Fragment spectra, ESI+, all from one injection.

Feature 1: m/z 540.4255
102.092:11[C5H12NO+] 123.115:15 283.263:34[C18H35O2+] 284.262:11 340.320:100[C21H42NO2+] 341.321:31 342.326:5 366.332:9 540.430:20[precursor]
Likely formula C31H57NO6 ([M+H]+, ion C31H58NO6+). Likely class: Fatty Acyls. (p = 0.80). tR 413 s.
Possible structures for C31H57NO6 [M+H]+ (probability): CCCCCCCCCCCCCCCC(=O)OCCN1C(C)(C)CC(OC(=O)CCC(=O)O)CC1(C)C (in silico) (0.23) | none of these (0.77)

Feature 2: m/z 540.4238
102.091:13[C5H12NO+] 123.116:14[C9H15+] 283.262:48[C18H35O2+] 284.265:10 300.290:6[C18H38NO2+] 340.319:100[C21H42NO2+] 341.321:27 342.325:6 366.339:4[C23H44NO2+] 540.422:20[precursor]
Likely formula C31H57NO6 ([M+H]+, ion C31H58NO6+). Likely class: Fatty Acyls. (p = 0.80). tR 412 s.
Possible structures for C31H57NO6 [M+H]+ (probability): CCCCCCCCCCCCCCCC(=O)OCCN1C(C)(C)CC(OC(=O)CCC(=O)O)CC1(C)C (in silico) (0.23) | none of these (0.77)

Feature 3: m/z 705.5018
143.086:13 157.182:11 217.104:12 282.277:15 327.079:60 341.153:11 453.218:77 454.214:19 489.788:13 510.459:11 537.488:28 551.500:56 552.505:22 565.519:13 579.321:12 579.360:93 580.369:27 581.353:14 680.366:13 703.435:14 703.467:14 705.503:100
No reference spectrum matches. No confident formula. Low-mass fragments fit 143.086 C11H11+. tR 488 s.

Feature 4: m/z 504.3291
145.099:5 147.039:5 163.114:6 167.995:4 190.117:14 208.137:9 216.101:7 218.111:12 236.125:38[C11H19NNaO3+] 247.083:5 254.134:14[C11H21NNaO4+] 255.137:7 306.184:6 332.178:19 349.823:5 388.242:11[C21H35NNaO4+] 392.206:17[C19H31NNaO6+] 393.218:5 444.307:65[C25H43NNaO4+ loss of C2H4O2] 445.307:13 502.306:6 504.329:100[precursor]
Likely formula C27H47NO6 ([M+Na]+, ion C27H47NNaO6+). This scan alone may not settle the call. (p = 0.89). tR 458 s.

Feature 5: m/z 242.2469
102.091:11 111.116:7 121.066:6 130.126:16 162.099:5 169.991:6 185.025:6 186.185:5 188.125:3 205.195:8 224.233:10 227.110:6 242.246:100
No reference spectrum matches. No confident formula. Neutral losses: C4H8 to 186.185. Low-mass fragments fit 111.116 C8H15+. tR 404 s.

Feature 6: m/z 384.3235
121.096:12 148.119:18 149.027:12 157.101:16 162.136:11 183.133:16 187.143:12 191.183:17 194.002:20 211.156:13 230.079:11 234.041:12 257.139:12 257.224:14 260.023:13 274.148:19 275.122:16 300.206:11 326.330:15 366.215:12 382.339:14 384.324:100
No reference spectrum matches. No confident formula. Low-mass fragments fit 121.096 C4H13N2O2+. tR 483 s.

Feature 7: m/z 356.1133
105.070:27[C8H9+] 133.065:79[C9H9O+] 148.021:15[C8H6NS+] 149.031:8 163.111:8[C11H15O+] 167.991:22 175.111:28[C12H15O+] 189.125:19 190.133:13 194.004:6 239.041:9 240.047:7[C14H10NOS+] 265.055:9 266.062:17[C16H12NOS+ loss of C4H10S] 267.067:13 300.052:41[C16H14NOS2+ loss of C4H8] 308.116:12 322.128:21[C20H20NOS+ loss of H2S] 323.135:20 336.320:6 337.326:8 356.111:100[precursor]
Ion formula probably C20H22NOS2+. (p = 0.53). tR 426 s.

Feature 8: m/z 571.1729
107.052:11[C4H11OS+] 149.099:9[C7H17OS+] 167.997:13 173.083:10 177.094:10[C8H17O2S+] 188.144:17[C13H18N+] 189.129:10[C10H21OS+] 190.082:12 208.012:9 211.116:10[C12H19OS+] 235.132:8 243.228:13 244.015:15 287.149:9 368.354:14 377.048:18[C20H18NaS3+] 399.024:14[C17H16N2NaO2S3+] 400.031:11 404.186:15 551.513:18 569.535:29 571.174:100[precursor]
Likely formula C27H36N2O4S3 ([M+Na]+, ion C27H36N2NaO4S3+). Another ion of the same compound would help confirm this. (p = 0.74). tR 461 s.

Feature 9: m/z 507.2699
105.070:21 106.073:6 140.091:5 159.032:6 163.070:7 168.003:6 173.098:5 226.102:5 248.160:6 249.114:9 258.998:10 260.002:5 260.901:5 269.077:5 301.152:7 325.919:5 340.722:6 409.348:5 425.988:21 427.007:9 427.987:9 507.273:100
Ion formula probably C29H40NaO6+. Another ion of the same compound would help confirm this. tR 424 s.

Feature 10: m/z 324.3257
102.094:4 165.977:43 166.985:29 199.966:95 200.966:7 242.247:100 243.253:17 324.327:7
Likely formula C21H41NO ([M+H]+, ion C21H42NO+). Some main peaks are unassigned, so the spectrum may be mixed. tR 485 s.

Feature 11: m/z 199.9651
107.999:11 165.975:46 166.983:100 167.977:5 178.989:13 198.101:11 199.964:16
Ion formula probably C7H6NS3+. This scan alone may not settle the call. Some main peaks are unassigned, so the spectrum may be mixed. tR 481 s.

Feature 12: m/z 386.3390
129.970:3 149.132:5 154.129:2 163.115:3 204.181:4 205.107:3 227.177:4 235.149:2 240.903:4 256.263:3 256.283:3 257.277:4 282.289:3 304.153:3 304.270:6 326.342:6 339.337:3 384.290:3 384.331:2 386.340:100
Ion formula probably C26H44NO+. This scan alone may not settle the call. tR 504 s.

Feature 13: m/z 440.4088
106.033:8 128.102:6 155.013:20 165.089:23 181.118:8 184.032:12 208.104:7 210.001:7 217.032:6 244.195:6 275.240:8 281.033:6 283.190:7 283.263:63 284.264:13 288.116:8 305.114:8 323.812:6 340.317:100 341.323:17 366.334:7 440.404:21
Ion formula probably C27H54NO3+. Some main peaks are unassigned, so the spectrum may be mixed. tR 409 s.

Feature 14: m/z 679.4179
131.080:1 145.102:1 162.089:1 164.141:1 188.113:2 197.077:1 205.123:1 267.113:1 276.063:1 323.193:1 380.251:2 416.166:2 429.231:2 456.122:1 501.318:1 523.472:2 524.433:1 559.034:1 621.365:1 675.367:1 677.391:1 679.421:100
Ion formula C39H60NaO8+; adduct and structure open. Another ion of the same compound would help confirm this. tR 449 s.

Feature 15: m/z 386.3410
95.052:1 95.086:1[C7H11+] 105.071:3 109.101:2[C8H13+] 122.095:1[C8H12N+] 123.116:1[C9H15+] 135.077:1 135.114:2 136.119:2 149.134:1 161.132:2[C12H17+] 163.148:5[C12H19+] 175.154:1 177.155:1 203.182:1 207.197:1 259.238:2 304.263:25[C20H34NO+ loss of C6H10] 305.267:9 320.307:1 384.330:2 386.339:100[precursor]
Ion formula probably C26H44NO+. (p = 0.86). tR 495 s.
Possible structures for C26H43NO [M+H]+ (probability): C=C1CCC2C(CC)(CCC3C(C)(C(=O)NC4CCCCC4)CCCC23C)C1 (0.20) | C=CC1(C)CCC2C(CCC3C(C)(C(=O)NC4CCCCC4)CCCC23C)C1 (0.10) | CC1CCC2C(CCC3C2CCC2(C)C(C(=O)NC4CCCCC4)CCC32)C1 (0.08) | none of these (0.62)

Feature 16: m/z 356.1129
105.070:17[C8H9+] 133.063:74[C9H9O+] 134.068:17 147.081:18[C10H11O+] 148.022:16[C8H6NS+] 149.028:11 150.035:8 151.021:4[C8H7OS+] 161.132:4[C12H17+] 167.993:17[C7H6NS2+] 173.030:4 175.112:29[C12H15O+] 189.126:35 190.134:9 193.067:5[C11H13OS+] 207.085:6[C12H15OS+] 266.063:13[C16H12NOS+ loss of C4H10S] 300.047:28 302.046:6 322.127:20[C20H20NOS+ loss of H2S] 323.133:4 356.111:100[precursor]
Ion formula probably C20H22NOS2+. (p = 0.53). tR 426 s.

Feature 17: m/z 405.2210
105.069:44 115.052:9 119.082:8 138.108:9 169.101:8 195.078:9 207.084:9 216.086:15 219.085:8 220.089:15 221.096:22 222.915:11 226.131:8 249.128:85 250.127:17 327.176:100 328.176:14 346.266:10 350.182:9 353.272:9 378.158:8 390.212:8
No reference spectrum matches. No confident formula. Neutral losses: C6H6 to 327.176. Low-mass fragments fit 169.101 C13H13+. tR 432 s.

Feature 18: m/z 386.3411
105.067:2 109.102:2[C8H13+] 135.126:2 137.133:2[C10H17+] 149.134:4 151.142:2 161.128:1 189.166:2 203.176:2 259.240:3[C19H31+] 287.235:3[C20H31O+ loss of C6H13N] 304.264:34[C20H34NO+ loss of C6H10] 305.263:4 306.275:1 384.360:2 386.341:100[precursor]
Ion formula probably C26H44NO+. (p = 0.88). tR 495 s.
Possible structures for C26H43NO [M+H]+ (probability): C=C1CCC2C(CC)(CCC3C(C)(C(=O)NC4CCCCC4)CCCC23C)C1 (0.15) | C=CC1(C)CCC2C(CCC3C(C)(C(=O)NC4CCCCC4)CCCC23C)C1 (0.07) | none of these (0.78)

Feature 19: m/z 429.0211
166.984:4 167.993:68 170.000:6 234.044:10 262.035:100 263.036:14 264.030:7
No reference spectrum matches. Formula candidates: C10H15N4O11P2+ (85% of fragment height). tR 418 s.

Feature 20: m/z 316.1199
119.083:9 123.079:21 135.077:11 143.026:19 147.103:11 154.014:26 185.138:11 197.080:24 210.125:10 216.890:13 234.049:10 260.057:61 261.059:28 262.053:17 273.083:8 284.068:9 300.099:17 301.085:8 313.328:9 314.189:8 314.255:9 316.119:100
[M+H]+ of C17H18ClN3O; best candidate, uncertain: Bumetrizole, Cc1cc(-n2nc3ccc(Cl)cc3n2)c(O)c(C(C)(C)C)c1. tR 496 s.

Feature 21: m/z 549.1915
119.058:10 149.018:10[C7H5N2S+] 155.016:66[C7H7O2S+] 157.018:10 167.991:55 168.995:10 169.986:24 184.043:32[C8H10NO2S+] 184.070:10 221.127:10 224.021:10[C10H10NOS2+] 228.068:85[C10H14NO3S+] 229.071:16 230.071:12 233.126:11 334.208:10 377.041:20 382.207:9 384.088:9 395.055:100[C17H19N2O3S3+] 396.055:16 397.056:9
Likely formula C27H36N2O4S3 ([M+H]+, ion C27H37N2O4S3+). (p = 0.75). tR 460 s.

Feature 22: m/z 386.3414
95.082:3 115.076:2 123.115:2 137.128:3 145.097:2 147.116:2[C11H15+] 149.130:2 154.121:2[C9H16NO+] 166.128:2 173.129:2 177.159:3 185.129:2 189.162:2[C14H21+] 236.203:2 256.265:2[C16H34NO+] 257.231:2 259.251:2 260.259:2 304.263:19[C20H34NO+ loss of C6H10] 305.267:3 338.335:2 386.341:100[precursor]
Ion formula probably C26H44NO+. (p = 0.58). tR 497 s.

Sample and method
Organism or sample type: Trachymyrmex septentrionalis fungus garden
Mass spectrometer: maXis
Study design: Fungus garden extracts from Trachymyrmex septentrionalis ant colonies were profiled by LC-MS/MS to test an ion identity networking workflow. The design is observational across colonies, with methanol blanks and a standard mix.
Latitude and longitude as deposited: 34.58 N, 78.45 W
Extract: dichloromethane-methanol 2:1
Material: fungus garden
Method: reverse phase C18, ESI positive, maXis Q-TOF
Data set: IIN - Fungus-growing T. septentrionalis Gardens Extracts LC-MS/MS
Keywords: Trachymyrmex septentrionalis, Fungus-growing ants
Repository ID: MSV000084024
